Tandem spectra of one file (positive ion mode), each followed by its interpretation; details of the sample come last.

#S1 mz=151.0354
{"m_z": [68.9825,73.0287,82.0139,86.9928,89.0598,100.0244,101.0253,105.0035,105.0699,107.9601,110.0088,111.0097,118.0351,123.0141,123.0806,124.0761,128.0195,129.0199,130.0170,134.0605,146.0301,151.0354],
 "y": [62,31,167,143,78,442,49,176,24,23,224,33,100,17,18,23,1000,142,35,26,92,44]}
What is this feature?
Probably not a sample metabolite as such: magnesium adduct ion, MgC5H7N2O2+. Estimated probability 0.79. Eluted at 4 s.

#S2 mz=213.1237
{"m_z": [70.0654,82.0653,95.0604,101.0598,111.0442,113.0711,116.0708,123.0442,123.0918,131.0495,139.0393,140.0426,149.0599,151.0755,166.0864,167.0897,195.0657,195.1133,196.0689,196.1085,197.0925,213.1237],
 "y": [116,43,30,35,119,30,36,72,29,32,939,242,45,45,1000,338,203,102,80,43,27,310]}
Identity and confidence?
Likely formula C10H16N2O3 ([M+H]+, ion C10H17N2O3+). Estimated probability 0.77. Eluted at 20 s.
Peak formulas, by exact mass: 70.0654: C4H8N+ (C6H9NO3 lost); 82.0653: C5H8N+ (C5H9NO3 lost); 111.0442: C6H7O2+ (C4H10N2O lost); 123.0442: C7H7O2+ (C3H10N2O lost); 139.0393: C7H7O3+ (C3H10N2 lost); 149.0599: C9H9O2+ (CH8N2O lost); 151.0755: C9H11O2+ (CH6N2O lost); 166.0864: C9H12NO2+ (CH5NO lost); 195.1133: C10H15N2O2+ (H2O lost); 213.1237: C10H17N2O3+ (precursor)

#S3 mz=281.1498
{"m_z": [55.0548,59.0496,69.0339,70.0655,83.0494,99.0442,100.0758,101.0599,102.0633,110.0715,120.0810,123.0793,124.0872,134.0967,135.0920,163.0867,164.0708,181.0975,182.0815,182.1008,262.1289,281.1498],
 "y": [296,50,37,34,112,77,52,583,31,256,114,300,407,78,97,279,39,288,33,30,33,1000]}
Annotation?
Likely formula C14H20N2O4 ([M+H]+, ion C14H21N2O4+). Likely class: Carboxylic acids and derivatives. This scan alone may not settle the call. Estimated probability 0.83. Eluted at 31 s.
Peak formulas, by exact mass: 55.0548: C4H7+; 59.0496: C3H7O+; 69.0339: C4H5O+; 70.0655: C4H8N+; 83.0494: C5H7O+ (C9H14N2O3 lost); 99.0442: C5H7O2+ (C9H14N2O2 lost); 100.0758: C5H10NO+ (C9H11NO3 lost); 101.0599: C5H9O2+ (C9H12N2O2 lost); 120.0810: C8H10N+ (C6H11NO4 lost); 134.0967: C9H12N+ (C5H9NO4 lost); 135.0920: C8H11N2+ (C6H10O4 lost); 163.0867: C9H11N2O+ (C5H10O3 lost); 164.0708: C9H10NO2+ (C5H11NO2 lost); 181.0975: C9H13N2O2+ (C5H8O2 lost); 182.0815: C9H12NO3+ (C5H9NO lost); 281.1498: C14H21N2O4+ (precursor)

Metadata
Organism: Homo sapiens
MS platform: Q Exactive
Study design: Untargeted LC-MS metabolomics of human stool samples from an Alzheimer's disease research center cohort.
Material: stool
Title: U19 Stanford ADRC Samples
Accession: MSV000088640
